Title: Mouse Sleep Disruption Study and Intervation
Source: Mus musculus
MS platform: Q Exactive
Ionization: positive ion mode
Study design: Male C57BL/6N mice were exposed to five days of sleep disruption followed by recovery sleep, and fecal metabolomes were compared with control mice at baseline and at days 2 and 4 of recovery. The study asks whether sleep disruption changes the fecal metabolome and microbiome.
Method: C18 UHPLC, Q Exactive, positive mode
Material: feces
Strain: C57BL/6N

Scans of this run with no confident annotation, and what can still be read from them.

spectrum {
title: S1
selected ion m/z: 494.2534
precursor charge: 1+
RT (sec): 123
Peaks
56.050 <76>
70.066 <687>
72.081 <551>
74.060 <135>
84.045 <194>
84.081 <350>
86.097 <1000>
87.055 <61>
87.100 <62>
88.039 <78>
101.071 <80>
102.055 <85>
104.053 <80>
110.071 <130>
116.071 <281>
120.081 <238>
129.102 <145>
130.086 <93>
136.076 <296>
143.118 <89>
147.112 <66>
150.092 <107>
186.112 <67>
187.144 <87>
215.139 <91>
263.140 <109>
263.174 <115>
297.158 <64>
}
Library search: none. No confident formula. Fragments with one fitting formula: 86.097 C5H12N+, 72.081 C4H10N+, 70.066 C4H8N+. Commonly read as 86.097 (leucine or isoleucine immonium), 70.066 (proline immonium), though other structures fit.

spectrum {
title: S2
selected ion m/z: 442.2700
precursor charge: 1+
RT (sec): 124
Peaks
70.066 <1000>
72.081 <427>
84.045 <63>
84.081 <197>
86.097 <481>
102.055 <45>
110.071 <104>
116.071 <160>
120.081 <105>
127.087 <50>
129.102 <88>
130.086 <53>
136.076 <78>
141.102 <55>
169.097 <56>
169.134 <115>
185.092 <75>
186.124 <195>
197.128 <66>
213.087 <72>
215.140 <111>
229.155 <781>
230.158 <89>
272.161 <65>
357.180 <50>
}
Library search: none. Ranked ion formulas (unconfirmed): C25H36N3O4+, score 0.24. Fragments with one fitting formula: 86.097 C5H12N+, 72.081 C4H10N+, 70.066 C4H8N+. Commonly read as 86.097 (leucine or isoleucine immonium), 70.066 (proline immonium), though other structures fit.

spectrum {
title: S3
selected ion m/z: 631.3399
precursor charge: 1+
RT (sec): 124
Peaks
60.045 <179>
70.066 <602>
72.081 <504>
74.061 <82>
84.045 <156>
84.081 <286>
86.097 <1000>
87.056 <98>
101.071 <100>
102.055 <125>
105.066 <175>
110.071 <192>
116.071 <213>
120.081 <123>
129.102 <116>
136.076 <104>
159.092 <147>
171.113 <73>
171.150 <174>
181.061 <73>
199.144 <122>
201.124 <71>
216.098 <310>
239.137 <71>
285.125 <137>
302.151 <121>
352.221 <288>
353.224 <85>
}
Peaks explained: 86.097 C5H12N+, 84.081 C5H10N+, 72.081 C4H10N+, 70.066 C4H8N+. Tentative composition C26H47N8O10+.

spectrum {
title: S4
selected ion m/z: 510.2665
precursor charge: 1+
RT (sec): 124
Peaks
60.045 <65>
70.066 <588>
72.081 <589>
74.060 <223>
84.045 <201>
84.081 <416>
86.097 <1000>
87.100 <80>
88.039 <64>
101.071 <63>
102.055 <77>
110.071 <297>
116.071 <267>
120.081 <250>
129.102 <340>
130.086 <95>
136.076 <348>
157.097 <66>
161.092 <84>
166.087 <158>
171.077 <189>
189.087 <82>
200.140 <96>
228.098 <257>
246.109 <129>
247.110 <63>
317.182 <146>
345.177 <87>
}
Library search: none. No confident formula. Fragments with one fitting formula: 86.097 C5H12N+, 72.081 C4H10N+, 70.066 C4H8N+. Commonly read as 86.097 (leucine or isoleucine immonium), 70.066 (proline immonium), though other structures fit.

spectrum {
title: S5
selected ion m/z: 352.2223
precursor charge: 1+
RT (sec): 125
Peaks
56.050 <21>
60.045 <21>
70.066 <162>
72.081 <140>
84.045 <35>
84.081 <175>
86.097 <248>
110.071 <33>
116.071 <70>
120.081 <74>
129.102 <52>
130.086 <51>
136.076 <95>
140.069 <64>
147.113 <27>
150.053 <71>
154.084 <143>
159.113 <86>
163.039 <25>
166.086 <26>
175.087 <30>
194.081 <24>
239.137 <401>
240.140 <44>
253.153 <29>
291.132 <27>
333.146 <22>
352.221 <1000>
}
Main product ions: 239.137 C10H20N2NaO3+, 154.084 C6H13NNaO2+, 86.097 C5H12N+, 84.081 C5H10N+, 72.081 C4H10N+, 70.066 C4H8N+. Likely formula C16H31N3O4 ([M+Na]+, ion C16H31N3NaO4+).
Candidates for C16H31N3O4 [M+Na]+, with the chance of each: Val-Val-Ile, CCC(C)C(NC(=O)C(NC(=O)C(N)C(C)C)C(C)C)C(=O)O 0.10 | Val-Val-Leu, CC(C)CC(NC(=O)C(NC(=O)C(N)C(C)C)C(C)C)C(=O)O 0.03 | none of these 0.87

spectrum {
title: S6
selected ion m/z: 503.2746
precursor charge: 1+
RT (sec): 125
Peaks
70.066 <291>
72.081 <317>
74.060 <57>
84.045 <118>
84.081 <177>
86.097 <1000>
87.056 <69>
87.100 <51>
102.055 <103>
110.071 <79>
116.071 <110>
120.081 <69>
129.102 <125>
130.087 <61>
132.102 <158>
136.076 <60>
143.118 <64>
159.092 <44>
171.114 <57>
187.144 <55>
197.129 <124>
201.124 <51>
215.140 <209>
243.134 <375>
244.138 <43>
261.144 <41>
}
Fragments: 243.134 C11H19N2O4+, 86.097 C5H12N+, 72.081 C4H10N+. Likely formula C22H38N4O9 ([M+H]+, ion C22H39N4O9+).
Candidates for C22H38N4O9 [M+H]+, with the chance of each: CC(C)CC(N)C(=O)NC(CCC(=O)O)C(=O)NC(CCC(=O)O)C(=O)NC(CC(C)C)C(=O)O 0.13 | none of these 0.87

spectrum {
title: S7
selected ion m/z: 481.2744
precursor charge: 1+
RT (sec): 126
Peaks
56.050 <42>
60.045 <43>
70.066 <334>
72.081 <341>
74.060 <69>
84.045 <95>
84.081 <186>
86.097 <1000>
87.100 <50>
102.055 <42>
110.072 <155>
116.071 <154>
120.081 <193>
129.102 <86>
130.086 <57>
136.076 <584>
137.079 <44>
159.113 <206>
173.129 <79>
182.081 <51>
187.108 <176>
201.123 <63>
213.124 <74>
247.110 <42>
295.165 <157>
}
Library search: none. Ranked ion formulas (unconfirmed): C21H41N2O10+, score 0.15. Fragments with one fitting formula: 86.097 C5H12N+, 72.081 C4H10N+, 70.066 C4H8N+. Commonly read as 86.097 (leucine or isoleucine immonium), 70.066 (proline immonium), though other structures fit.

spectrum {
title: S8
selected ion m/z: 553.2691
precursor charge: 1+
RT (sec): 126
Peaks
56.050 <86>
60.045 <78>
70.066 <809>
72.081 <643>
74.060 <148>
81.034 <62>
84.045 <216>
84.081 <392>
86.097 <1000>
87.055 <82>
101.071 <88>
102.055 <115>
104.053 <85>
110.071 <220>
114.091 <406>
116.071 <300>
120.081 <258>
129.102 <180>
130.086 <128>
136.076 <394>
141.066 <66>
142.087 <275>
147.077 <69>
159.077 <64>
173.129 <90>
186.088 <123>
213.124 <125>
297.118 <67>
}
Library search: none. No confident formula. Fragments with one fitting formula: 86.097 C5H12N+, 72.081 C4H10N+, 70.066 C4H8N+. Commonly read as 86.097 (leucine or isoleucine immonium), 70.066 (proline immonium), though other structures fit.

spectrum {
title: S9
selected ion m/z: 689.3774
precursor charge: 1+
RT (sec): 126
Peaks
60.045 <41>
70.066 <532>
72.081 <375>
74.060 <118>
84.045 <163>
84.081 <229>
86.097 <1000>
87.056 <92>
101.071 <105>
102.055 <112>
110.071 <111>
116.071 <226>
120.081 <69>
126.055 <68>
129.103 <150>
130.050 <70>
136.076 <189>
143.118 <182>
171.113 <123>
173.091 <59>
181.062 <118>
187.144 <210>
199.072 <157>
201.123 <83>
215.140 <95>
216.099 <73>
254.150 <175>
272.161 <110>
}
Tentative composition C29H53N8O11+. A better scan would help confirm this.

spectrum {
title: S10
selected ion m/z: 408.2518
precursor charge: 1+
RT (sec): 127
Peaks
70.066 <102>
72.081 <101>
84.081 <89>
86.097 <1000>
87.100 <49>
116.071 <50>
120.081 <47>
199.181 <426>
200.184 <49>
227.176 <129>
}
Assigned ions: 227.176 C12H23N2O2+, 199.181 C11H23N2O+, 86.097 C5H12N+, 70.066 C4H8N+. [M+H]+ of C21H33N3O5; a weak lead is Leu-Ile-Tyr, CCC(C)C(NC(=O)C(N)CC(C)C)C(=O)NC(Cc1ccc(O)cc1)C(=O)O or something close to it. Likely class: Polypeptides.
Candidates for C21H33N3O5 [M+H]+, with the chance of each: Leu-Ile-Tyr, CCC(C)C(NC(=O)C(N)CC(C)C)C(=O)NC(Cc1ccc(O)cc1)C(=O)O 0.05 | Leu-Leu-Tyr, CC(C)CC(N)C(=O)NC(CC(C)C)C(=O)NC(Cc1ccc(O)cc1)C(=O)O 0.05 | Ile-Ile-Tyr, CCC(C)C(N)C(=O)NC(C(=O)NC(Cc1ccc(O)cc1)C(=O)O)C(C)CC 0.03 | Ile-Leu-Tyr, CCC(C)C(N)C(=O)NC(CC(C)C)C(=O)NC(Cc1ccc(O)cc1)C(=O)O 0.03 | none of these 0.84

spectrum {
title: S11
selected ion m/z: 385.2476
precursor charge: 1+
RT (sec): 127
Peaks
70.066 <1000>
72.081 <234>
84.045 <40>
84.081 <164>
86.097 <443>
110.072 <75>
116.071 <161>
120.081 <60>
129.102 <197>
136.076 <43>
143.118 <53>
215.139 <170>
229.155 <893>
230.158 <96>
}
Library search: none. Ranked ion formulas (unconfirmed): C23H33N2O3+, score 0.41. Fragments with one fitting formula: 86.097 C5H12N+, 72.081 C4H10N+, 70.066 C4H8N+. Commonly read as 86.097 (leucine or isoleucine immonium), 70.066 (proline immonium), though other structures fit.

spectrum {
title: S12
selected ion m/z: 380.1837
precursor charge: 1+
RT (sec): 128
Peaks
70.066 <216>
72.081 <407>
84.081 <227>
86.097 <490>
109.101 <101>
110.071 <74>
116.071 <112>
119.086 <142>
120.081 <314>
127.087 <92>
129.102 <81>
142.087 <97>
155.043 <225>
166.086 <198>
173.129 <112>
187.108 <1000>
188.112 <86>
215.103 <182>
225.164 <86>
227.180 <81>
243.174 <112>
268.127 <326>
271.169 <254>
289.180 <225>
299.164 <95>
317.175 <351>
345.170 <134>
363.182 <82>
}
Main product ions: 187.108 C8H15N2O3+, 86.097 C5H12N+, 84.081 C5H10N+, 72.081 C4H10N+. Likely Asp-Val-Phe, CC(C)C(NC(=O)C(N)CC(=O)O)C(=O)NC(Cc1ccccc1)C(=O)O or a close isomer (C18H25N3O6, [M+H]+).
Candidates for C18H25N3O6 [M+H]+, with the chance of each: Asp-Val-Phe, CC(C)C(NC(=O)C(N)CC(=O)O)C(=O)NC(Cc1ccccc1)C(=O)O 0.73 | none of these 0.27

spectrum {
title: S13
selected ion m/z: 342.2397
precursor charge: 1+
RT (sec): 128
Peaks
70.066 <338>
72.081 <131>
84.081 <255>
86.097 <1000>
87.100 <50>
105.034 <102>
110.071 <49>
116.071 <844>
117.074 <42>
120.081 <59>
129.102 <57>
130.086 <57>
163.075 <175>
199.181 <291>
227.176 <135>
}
Main product ions: 116.071 C5H10NO2+, 86.097 C5H12N+, 70.066 C4H8N+. [M+H]+ of C17H31N3O4; a weak lead is Ile-Ile-Pro, CCC(C)C(N)C(=O)NC(C(=O)N1CCCC1C(=O)O)C(C)CC or something close to it.
Candidates for C17H31N3O4 [M+H]+, with the chance of each: Ile-Ile-Pro, CCC(C)C(N)C(=O)NC(C(=O)N1CCCC1C(=O)O)C(C)CC 0.25 | Ile-Leu-Pro, CCC(C)C(N)C(=O)NC(CC(C)C)C(=O)N1CCCC1C(=O)O 0.08 | Leu-Ile-Pro, CCC(C)C(NC(=O)C(N)CC(C)C)C(=O)N1CCCC1C(=O)O 0.05 | Leu-Leu-Pro, CC(C)CC(N)C(=O)NC(CC(C)C)C(=O)N1CCCC1C(=O)O 0.05 | none of these 0.57

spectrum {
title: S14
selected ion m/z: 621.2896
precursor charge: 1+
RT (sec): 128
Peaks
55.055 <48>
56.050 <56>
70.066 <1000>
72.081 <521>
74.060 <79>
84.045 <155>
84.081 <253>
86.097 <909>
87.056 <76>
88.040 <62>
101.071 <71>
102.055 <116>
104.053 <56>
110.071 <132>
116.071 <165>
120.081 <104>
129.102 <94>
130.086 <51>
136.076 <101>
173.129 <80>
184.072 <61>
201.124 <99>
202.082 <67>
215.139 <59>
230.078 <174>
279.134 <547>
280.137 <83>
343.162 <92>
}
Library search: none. No confident formula. Fragments with one fitting formula: 86.097 C5H12N+, 72.081 C4H10N+, 70.066 C4H8N+. Commonly read as 70.066 (proline immonium), though other structures fit.

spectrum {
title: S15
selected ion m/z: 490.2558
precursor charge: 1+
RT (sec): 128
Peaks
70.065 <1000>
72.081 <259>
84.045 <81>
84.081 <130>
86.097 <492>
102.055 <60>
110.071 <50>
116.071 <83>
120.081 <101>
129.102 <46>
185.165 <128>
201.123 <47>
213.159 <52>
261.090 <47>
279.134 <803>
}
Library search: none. No confident formula. Fragments with one fitting formula: 86.097 C5H12N+, 72.081 C4H10N+, 70.065 C4H8N+. Commonly read as 86.097 (leucine or isoleucine immonium), 70.065 (proline immonium), though other structures fit.

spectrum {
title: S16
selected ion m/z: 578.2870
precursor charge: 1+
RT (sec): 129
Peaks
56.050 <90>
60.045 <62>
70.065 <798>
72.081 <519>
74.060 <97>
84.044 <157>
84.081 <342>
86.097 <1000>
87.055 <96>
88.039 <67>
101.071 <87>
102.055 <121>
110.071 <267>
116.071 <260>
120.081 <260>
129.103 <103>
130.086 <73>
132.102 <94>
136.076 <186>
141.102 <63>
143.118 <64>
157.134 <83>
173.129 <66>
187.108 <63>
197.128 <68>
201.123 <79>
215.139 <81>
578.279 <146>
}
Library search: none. No confident formula. Fragments with one fitting formula: 86.097 C5H12N+, 72.081 C4H10N+, 70.065 C4H8N+. Commonly read as 86.097 (leucine or isoleucine immonium), 70.065 (proline immonium), though other structures fit.

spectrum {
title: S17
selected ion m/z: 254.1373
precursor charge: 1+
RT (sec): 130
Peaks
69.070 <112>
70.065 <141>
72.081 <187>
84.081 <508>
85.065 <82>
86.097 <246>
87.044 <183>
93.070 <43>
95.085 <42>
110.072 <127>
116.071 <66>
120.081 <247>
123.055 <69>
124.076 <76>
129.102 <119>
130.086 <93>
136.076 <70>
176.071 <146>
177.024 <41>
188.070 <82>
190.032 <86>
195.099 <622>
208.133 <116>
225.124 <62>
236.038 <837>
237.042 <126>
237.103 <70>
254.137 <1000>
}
Tentative composition C11H21NNaO4+. Another ion of the same compound would help confirm this.

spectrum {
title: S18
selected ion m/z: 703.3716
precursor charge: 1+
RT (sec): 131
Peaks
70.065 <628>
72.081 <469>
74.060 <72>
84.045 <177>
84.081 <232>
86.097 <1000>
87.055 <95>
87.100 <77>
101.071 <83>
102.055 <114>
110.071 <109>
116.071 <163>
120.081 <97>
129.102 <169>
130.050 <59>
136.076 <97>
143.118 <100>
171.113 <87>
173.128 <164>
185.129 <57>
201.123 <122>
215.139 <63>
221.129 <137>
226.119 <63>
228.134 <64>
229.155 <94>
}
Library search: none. No confident formula. Fragments with one fitting formula: 86.097 C5H12N+, 72.081 C4H10N+, 70.065 C4H8N+. Commonly read as 86.097 (leucine or isoleucine immonium), 70.065 (proline immonium), though other structures fit.

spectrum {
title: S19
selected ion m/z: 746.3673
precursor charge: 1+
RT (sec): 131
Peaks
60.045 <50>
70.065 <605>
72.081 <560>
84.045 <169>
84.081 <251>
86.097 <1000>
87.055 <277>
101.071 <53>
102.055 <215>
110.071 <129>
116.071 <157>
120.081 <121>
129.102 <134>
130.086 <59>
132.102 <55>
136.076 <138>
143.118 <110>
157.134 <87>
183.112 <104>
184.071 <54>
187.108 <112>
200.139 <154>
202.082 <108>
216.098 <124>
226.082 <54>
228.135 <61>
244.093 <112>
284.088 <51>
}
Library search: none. No confident formula. Fragments with one fitting formula: 86.097 C5H12N+, 72.081 C4H10N+, 70.065 C4H8N+. Commonly read as 70.065 (proline immonium), though other structures fit.
